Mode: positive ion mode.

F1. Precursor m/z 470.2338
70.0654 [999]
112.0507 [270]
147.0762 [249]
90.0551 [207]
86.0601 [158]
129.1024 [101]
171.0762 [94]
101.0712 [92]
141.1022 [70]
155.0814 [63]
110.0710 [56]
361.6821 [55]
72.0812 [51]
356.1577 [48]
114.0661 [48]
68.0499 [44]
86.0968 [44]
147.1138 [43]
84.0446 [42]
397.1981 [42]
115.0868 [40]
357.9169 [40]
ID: Candidate ion formulas, none certain: C18H36N3O11+, score 0.54. If C18H36N3O11+: fragments: 147.0762 C5H11N2O3+, 112.0507 C4H6N3O+, 70.0654 C4H8N+. RT = 0.7 min

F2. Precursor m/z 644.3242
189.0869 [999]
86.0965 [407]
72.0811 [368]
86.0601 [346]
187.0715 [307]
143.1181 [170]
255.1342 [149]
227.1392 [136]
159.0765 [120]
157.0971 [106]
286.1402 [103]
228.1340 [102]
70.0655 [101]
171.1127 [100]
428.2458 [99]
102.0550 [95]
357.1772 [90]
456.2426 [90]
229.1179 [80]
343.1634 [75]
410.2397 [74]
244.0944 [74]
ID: Main product ions: 189.0869 C7H13N2O4+, 86.0965 C5H12N+, 86.0601 C4H8NO+, 72.0811 C4H10N+. Ion C27H46N7O11+, likely [M+H]+ of C27H45N7O11; structure open. (p = 0.89). RT = 3.3 min

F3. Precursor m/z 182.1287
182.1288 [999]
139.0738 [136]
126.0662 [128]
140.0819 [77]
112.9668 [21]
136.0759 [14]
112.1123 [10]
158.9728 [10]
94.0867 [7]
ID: Fragments: 140.0819 C6H10N3O+, 136.0759 C8H10NO+, 126.0662 C5H8N3O+, 112.1123 C7H14N+. Ion formula probably C9H16N3O+. (p = 0.58). RT = 3.3 min

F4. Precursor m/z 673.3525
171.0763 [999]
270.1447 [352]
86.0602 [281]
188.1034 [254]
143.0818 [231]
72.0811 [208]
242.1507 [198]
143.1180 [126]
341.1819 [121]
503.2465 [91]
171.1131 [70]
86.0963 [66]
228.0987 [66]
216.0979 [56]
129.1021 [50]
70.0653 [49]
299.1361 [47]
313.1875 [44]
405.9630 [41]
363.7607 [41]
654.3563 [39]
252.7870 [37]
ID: Fragment formulas: 270.1447 C12H20N3O4+, 188.1034 C7H14N3O3+, 171.0763 C7H11N2O3+, 86.0602 C4H8NO+. Ion C28H49N8O11+, likely [M+H]+ of C28H48N8O11; structure open. (p = 0.89). RT = 3.5 min

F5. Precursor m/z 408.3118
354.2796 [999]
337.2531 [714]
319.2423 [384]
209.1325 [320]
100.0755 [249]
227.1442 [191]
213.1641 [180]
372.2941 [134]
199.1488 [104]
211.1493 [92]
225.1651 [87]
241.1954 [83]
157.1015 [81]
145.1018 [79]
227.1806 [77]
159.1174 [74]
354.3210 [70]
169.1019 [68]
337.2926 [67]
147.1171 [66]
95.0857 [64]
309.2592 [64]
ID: Assigned ions: 354.2796 C24H36NO+, 337.2531 C24H33O+, 319.2423 C24H31+. Ion C24H42NO4+, likely [M+H]+ of C24H41NO4; structure open. Likely class: Steroids and steroid derivatives. (p = 0.90). RT = 8.5 min.
Candidates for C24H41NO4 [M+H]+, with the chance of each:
  CC(CCC(N)=O)C1CCC2C3C(O)CC4CC(O)CCC4(C)C3CC(O)C12C: 45%
  CC(CCC(=O)O)C1CCC2C3C(O)CC4CC(N)CCC4(C)C3CC(O)C12C: 5%
  not listed: 50%

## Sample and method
Mass spectrometer: Q Exactive
Time: 8 days
Extract: methanol-water 4:1
Material: spent coffee grounds
Run type: medium control
Method: C18 positive mode Q Exactive
Study: Paenibacillus in spent coffee grounds
MassIVE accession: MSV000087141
